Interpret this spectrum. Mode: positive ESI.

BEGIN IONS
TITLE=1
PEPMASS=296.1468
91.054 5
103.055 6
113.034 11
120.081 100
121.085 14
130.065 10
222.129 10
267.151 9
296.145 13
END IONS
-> Small ions: 130.065 C9H8N+, 120.081 C8H10N+, 103.055 C8H7+. Possible markers: 120.081 (phenylalanine immonium). Eluted at 390 s.

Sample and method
Sample origin: Burkholderia
MS platform: impact
Preparation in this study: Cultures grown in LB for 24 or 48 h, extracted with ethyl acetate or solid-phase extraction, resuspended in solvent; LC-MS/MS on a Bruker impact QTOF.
Sample: medium: LB; extract: ethyl acetate; time: 48 h; strain: Burkholderia thailandensis E264
Study: Burkholderia trimethoprim LB
Repository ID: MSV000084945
